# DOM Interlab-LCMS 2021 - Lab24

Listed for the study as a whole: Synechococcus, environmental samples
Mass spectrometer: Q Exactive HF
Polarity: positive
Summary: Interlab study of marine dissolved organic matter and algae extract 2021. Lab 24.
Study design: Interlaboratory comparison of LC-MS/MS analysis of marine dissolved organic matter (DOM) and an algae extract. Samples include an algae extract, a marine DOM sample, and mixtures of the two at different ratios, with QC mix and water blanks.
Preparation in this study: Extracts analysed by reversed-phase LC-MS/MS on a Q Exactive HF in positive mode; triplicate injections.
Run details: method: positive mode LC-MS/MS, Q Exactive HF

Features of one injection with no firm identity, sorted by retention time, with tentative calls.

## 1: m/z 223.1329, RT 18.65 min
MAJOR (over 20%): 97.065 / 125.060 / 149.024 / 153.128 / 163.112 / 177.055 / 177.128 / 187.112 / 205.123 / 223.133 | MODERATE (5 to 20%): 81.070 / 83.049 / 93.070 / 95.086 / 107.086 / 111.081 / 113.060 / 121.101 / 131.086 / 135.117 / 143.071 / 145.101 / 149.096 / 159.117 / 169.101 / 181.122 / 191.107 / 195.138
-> Composition C13H19O3+; not identified further.
Annotated peaks: 223.133: C13H19O3+ precursor; 205.123: C13H17O2+ loss of H2O; 195.138: C12H19O2+ loss of CO; 191.107: C12H15O2+ loss of CH4O; 187.112: C13H15O+ loss of 2 H2O; 181.122: C11H17O2+ loss of C2H2O; 177.128: C12H17O+ loss of CH2O2; 169.101: C13H13+ loss of 3 H2O; 163.112: C11H15O+ loss of C2H4O2; 159.117: C12H15+ loss of CH2O2 + H2O; 153.128: C10H17O+ loss of C3H2O2; 149.096: C10H13O+ loss of C3H6O2; 145.101: C11H13+ loss of C2H6O3; 143.071: C7H11O3+ loss of C6H8; 135.117: C10H15+ loss of C3H4O3; 131.086: C10H11+ loss of C3H8O3; 125.060: C7H9O2+ loss of C6H10O; 121.101: C9H13+; 113.060: C6H9O2+; 111.081: C7H11O+; 107.086: C8H11+; 97.065: C6H9O+; 95.086: C7H11+; 93.070: C7H9+; 83.049: C5H7O+; 81.070: C6H9+

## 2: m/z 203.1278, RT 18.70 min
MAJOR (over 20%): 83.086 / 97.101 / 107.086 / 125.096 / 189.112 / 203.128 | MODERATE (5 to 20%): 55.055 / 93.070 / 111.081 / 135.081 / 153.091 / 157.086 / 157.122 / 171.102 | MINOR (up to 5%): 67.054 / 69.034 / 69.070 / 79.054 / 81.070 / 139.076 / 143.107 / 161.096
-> [M+H]+ of C10H18O4; a weak lead is COC(=O)CCCCCCCC(=O)O or something close to it.
Ranked candidates for C10H18O4 [M+H]+: COC(=O)CCCCCCCC(=O)O (0.19); Sebacic acid, O=C(O)CCCCCCCCC(=O)O (0.09); something else (0.72)
Annotated peaks: 203.128: C10H19O4+ precursor; 189.112: C9H17O4+ loss of CH2; 171.102: C9H15O3+ loss of CH4O; 157.122: C9H17O2+ loss of CH2O2; 157.086: C8H13O3+ loss of C2H6O; 153.091: C9H13O2+ loss of CH6O2; 143.107: C8H15O2+ loss of C2H4O2; 139.076: C8H11O2+ loss of C2H8O2; 135.081: C9H11O+ loss of CH8O3; 125.096: C8H13O+ loss of C2H6O3; 111.081: C7H11O+ loss of C3H8O3; 107.086: C8H11+ loss of C2H8O4; 97.101: C7H13+; 93.070: C7H9+; 83.086: C6H11+; 79.054: C6H7+; 55.055: C4H7+

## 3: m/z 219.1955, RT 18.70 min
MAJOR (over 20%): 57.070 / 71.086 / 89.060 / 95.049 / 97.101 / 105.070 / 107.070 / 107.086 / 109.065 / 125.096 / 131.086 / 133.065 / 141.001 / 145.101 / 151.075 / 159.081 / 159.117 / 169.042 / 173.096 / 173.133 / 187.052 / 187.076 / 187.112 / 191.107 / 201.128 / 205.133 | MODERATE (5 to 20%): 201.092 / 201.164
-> Ion C12H27O3+, likely [M+H]+ of C12H26O3; structure open. Some main peaks are unassigned, so the spectrum may be mixed.

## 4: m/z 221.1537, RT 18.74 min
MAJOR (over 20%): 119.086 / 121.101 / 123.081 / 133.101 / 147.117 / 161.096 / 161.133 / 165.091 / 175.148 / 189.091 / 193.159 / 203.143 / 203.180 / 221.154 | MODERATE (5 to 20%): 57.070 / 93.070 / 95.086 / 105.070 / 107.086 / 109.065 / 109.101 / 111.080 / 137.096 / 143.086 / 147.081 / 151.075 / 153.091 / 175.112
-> Composition C14H21O2+; not identified further. May be an in-source fragment.
Annotated peaks: 221.154: C14H21O2+ precursor; 203.143: C14H19O+ loss of H2O; 193.159: C13H21O+ loss of CO; 175.148: C13H19+ loss of CH2O2; 175.112: C12H15O+ loss of C2H6O; 165.091: C10H13O2+ loss of C4H8; 161.133: C12H17+ loss of C2H4O2; 161.096: C11H13O+ loss of C3H8O; 153.091: C9H13O2+ loss of C5H8; 151.075: C9H11O2+ loss of C5H10; 147.117: C11H15+ loss of C3H6O2; 147.081: C10H11O+ loss of C4H10O; 143.086: C11H11+ loss of C3H10O2; 137.096: C9H13O+ loss of C5H8O; 133.101: C10H13+ loss of C4H8O2; 123.081: C8H11O+ loss of C6H10O; 121.101: C9H13+; 119.086: C9H11+; 111.080: C7H11O+; 109.101: C8H13+; 109.065: C7H9O+; 107.086: C8H11+; 105.070: C8H9+; 95.086: C7H11+; 93.070: C7H9+; 57.070: C4H9+

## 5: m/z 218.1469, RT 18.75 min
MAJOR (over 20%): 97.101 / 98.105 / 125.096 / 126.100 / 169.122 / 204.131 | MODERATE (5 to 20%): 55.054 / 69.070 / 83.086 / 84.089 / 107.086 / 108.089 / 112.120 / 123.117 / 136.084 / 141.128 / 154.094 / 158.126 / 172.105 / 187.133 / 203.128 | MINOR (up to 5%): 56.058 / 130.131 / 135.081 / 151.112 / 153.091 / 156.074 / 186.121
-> Composition C11H21O4+; not identified further. What was isolated is the M+1 isotope of that ion.

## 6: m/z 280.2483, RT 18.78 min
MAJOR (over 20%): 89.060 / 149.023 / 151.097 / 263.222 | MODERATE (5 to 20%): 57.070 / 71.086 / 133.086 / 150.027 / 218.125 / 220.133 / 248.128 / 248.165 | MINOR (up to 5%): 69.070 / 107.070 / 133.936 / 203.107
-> [M+NH4]+ of C14H30O4; best candidate, uncertain: 2-[2-(2-octoxyethoxy)ethoxy]ethanol, CCCCCCCCOCCOCCOCCO. Class: Organooxygen compounds.
Ranked candidates for C14H30O4 [M+NH4]+: 2-[2-(2-octoxyethoxy)ethoxy]ethanol, CCCCCCCCOCCOCCOCCO (0.56); 2-[2-[2-(2-ethylhexoxy)ethoxy]ethoxy]ethanol, CCCCC(CC)COCCOCCOCCO (0.03); something else (0.41)
Annotated peaks: 263.222: C14H31O4+ loss of NH3; 151.097: C6H15O4+; 107.070: C4H11O3+; 71.086: C5H11+; 57.070: C4H9+

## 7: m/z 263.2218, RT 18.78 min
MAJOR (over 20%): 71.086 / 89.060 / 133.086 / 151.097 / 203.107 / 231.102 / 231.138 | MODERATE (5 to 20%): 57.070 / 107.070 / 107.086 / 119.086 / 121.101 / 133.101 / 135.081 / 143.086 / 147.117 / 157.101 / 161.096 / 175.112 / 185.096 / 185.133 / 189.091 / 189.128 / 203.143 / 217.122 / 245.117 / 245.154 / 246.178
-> [M+H]+ of C14H30O4; a weak lead is 2-[2-(2-octoxyethoxy)ethoxy]ethanol, CCCCCCCCOCCOCCOCCO or something close to it. Class: Organooxygen compounds.
Ranked candidates for C14H30O4 [M+H]+: 2-[2-(2-octoxyethoxy)ethoxy]ethanol, CCCCCCCCOCCOCCOCCO (0.37); something else (0.63)
Annotated peaks: 151.097: C6H15O4+; 147.117: C11H15+; 133.101: C10H13+; 121.101: C9H13+; 119.086: C9H11+; 107.086: C8H11+; 107.070: C4H11O3+; 71.086: C5H11+; 57.070: C4H9+

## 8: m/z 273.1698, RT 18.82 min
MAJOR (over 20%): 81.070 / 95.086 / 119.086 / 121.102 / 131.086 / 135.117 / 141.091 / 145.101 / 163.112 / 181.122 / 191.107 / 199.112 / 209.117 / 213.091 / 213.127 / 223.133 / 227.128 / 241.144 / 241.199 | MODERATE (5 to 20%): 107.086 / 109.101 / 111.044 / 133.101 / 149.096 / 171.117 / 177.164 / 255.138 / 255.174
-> Ion C14H25O5+, likely [M+H]+ of C14H24O5; structure open.
Annotated peaks: 241.144: C13H21O4+ loss of CH4O; 227.128: C12H19O4+ loss of C2H6O; 223.133: C13H19O3+ loss of CH6O2; 209.117: C12H17O3+ loss of C2H8O2; 191.107: C12H15O2+ loss of C2H10O3; 181.122: C11H17O2+ loss of C3H8O3; 177.164: C13H21+ loss of CH4O5; 171.117: C13H15+; 163.112: C11H15O+; 149.096: C10H13O+; 145.101: C11H13+; 141.091: C8H13O2+; 135.117: C10H15+; 133.101: C10H13+; 131.086: C10H11+; 121.102: C9H13+; 119.086: C9H11+; 111.044: C6H7O2+; 109.101: C8H13+; 107.086: C8H11+; 95.086: C7H11+; 81.070: C6H9+

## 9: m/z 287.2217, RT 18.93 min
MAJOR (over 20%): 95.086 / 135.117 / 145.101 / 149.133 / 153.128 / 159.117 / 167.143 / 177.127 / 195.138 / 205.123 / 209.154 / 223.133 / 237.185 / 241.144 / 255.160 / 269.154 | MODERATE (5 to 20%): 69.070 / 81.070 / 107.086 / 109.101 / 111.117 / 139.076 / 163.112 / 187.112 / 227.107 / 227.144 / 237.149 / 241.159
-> Composition C16H31O4+; not identified further. This scan alone may not settle the call. Some main peaks are unassigned, so the spectrum may be mixed.

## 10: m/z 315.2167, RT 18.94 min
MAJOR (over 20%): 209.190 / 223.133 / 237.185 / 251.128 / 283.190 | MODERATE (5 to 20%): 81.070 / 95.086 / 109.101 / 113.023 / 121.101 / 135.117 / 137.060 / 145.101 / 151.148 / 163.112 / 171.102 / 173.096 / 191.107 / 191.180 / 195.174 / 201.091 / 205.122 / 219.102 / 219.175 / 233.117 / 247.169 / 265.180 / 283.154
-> Ion C17H31O5+, likely [M+H]+ of C17H30O5; structure open. This scan alone may not settle the call.
Annotated peaks: 283.190: C16H27O4+ loss of CH4O; 265.180: C16H25O3+ loss of CH6O2; 247.169: C16H23O2+ loss of CH8O3; 237.185: C15H25O2+ loss of C2H6O3; 219.175: C15H23O+ loss of C2H8O4; 209.190: C14H25O+; 195.174: C13H23O+; 191.180: C14H23+; 173.096: C12H13O+; 171.102: C9H15O3+; 163.112: C11H15O+; 151.148: C11H19+; 145.101: C11H13+; 137.060: C8H9O2+; 135.117: C10H15+; 121.101: C9H13+; 113.023: C5H5O3+; 109.101: C8H13+; 95.086: C7H11+; 81.070: C6H9+

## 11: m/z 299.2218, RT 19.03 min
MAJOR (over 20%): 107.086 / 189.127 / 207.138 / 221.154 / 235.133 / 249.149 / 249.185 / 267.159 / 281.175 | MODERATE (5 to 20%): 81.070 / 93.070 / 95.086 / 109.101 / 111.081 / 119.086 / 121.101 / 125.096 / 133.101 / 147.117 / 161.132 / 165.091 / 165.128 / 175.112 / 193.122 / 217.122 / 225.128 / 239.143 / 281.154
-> Tentative composition C17H31O4+. The call may need more than this one scan.

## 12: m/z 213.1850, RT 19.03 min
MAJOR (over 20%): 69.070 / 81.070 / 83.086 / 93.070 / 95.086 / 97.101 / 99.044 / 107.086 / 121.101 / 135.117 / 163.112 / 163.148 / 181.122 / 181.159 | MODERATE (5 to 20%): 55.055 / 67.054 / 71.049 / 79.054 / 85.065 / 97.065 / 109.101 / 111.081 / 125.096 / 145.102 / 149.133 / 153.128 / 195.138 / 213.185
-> Ion C13H25O2+, likely [M+H]+ of C13H24O2; structure open.
Annotated peaks: 213.185: C13H25O2+ precursor; 181.159: C12H21O+ loss of CH4O; 163.148: C12H19+ loss of CH6O2; 153.128: C10H17O+ loss of C3H8O; 149.133: C11H17+ loss of C2H8O2; 135.117: C10H15+ loss of C3H10O2; 125.096: C8H13O+ loss of C5H12O; 111.081: C7H11O+; 109.101: C8H13+; 107.086: C8H11+; 99.044: C5H7O2+; 97.101: C7H13+; 97.065: C6H9O+; 95.086: C7H11+; 93.070: C7H9+; 85.065: C5H9O+; 83.086: C6H11+; 81.070: C6H9+; 79.054: C6H7+; 71.049: C4H7O+; 69.070: C5H9+; 67.054: C5H7+; 55.055: C4H7+

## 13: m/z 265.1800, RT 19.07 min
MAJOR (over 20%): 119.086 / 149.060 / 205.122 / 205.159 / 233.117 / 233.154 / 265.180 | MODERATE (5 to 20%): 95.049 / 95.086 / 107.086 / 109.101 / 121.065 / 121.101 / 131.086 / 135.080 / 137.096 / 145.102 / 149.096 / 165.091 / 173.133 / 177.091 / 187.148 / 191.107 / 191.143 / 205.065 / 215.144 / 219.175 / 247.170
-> Ion C16H25O3+, likely [M+H]+ of C16H24O3; structure open.
Annotated peaks: 265.180: C16H25O3+ precursor; 247.170: C16H23O2+ loss of H2O; 233.154: C15H21O2+ loss of CH4O; 219.175: C15H23O+ loss of CH2O2; 215.144: C15H19O+ loss of CH6O2; 205.159: C14H21O+ loss of C2H4O2; 205.122: C13H17O2+ loss of C3H8O; 191.143: C13H19O+ loss of C3H6O2; 191.107: C12H15O2+ loss of C4H10O; 187.148: C14H19+ loss of C2H6O3; 177.091: C11H13O2+ loss of C5H12O; 173.133: C13H17+ loss of C3H8O3; 165.091: C10H13O2+; 149.096: C10H13O+; 149.060: C9H9O2+; 145.102: C11H13+; 137.096: C9H13O+; 135.080: C9H11O+; 131.086: C10H11+; 121.101: C9H13+; 121.065: C8H9O+; 119.086: C9H11+; 109.101: C8H13+; 107.086: C8H11+; 95.086: C7H11+; 95.049: C6H7O+

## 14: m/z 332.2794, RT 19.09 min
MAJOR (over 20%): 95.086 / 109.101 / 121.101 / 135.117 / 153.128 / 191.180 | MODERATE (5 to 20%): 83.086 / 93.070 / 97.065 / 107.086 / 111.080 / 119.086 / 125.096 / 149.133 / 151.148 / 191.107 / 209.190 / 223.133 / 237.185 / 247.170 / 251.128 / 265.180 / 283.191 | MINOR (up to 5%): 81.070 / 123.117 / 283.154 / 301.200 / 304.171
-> Ion C18H38NO4+, likely [M+NH4]+ of C18H34O4; structure open.
Annotated peaks: 237.185: C15H25O2+ loss of C3H13NO2; 153.128: C10H17O+; 151.148: C11H19+; 149.133: C11H17+; 135.117: C10H15+; 125.096: C8H13O+; 123.117: C9H15+; 121.101: C9H13+; 119.086: C9H11+; 111.080: C7H11O+; 109.101: C8H13+; 107.086: C8H11+; 97.065: C6H9O+; 95.086: C7H11+; 93.070: C7H9+; 83.086: C6H11+; 81.070: C6H9+

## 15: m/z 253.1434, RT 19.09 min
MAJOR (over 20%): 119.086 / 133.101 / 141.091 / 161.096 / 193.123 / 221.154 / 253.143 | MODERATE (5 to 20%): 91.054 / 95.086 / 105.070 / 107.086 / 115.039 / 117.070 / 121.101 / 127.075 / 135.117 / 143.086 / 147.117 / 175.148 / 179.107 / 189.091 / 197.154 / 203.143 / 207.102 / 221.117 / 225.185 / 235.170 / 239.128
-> Ion C14H21O4+, likely [M+H]+ of C14H20O4; structure open.
Ranked candidates for C14H20O4 [M+H]+: dimethyl adamantane-1,3-dicarboxylate, COC(=O)C12CC3CC(C1)CC(C(=O)OC)(C3)C2 (0.15); something else (0.85)
Annotated peaks: 253.143: C14H21O4+ precursor; 239.128: C13H19O4+ loss of CH2; 221.117: C13H17O3+ loss of CH4O; 207.102: C12H15O3+ loss of C2H6O; 197.154: C12H21O2+ loss of C2O2; 193.123: C12H17O2+ loss of C2H4O2; 189.091: C12H13O2+ loss of C2H8O2; 179.107: C11H15O2+ loss of C3H6O2; 175.148: C13H19+ loss of CH2O4; 161.096: C11H13O+ loss of C3H8O3; 147.117: C11H15+; 143.086: C11H11+; 141.091: C8H13O2+; 135.117: C10H15+; 133.101: C10H13+; 127.075: C7H11O2+; 121.101: C9H13+; 119.086: C9H11+; 117.070: C9H9+; 115.039: C5H7O3+; 107.086: C8H11+; 105.070: C8H9+; 95.086: C7H11+; 91.054: C7H7+
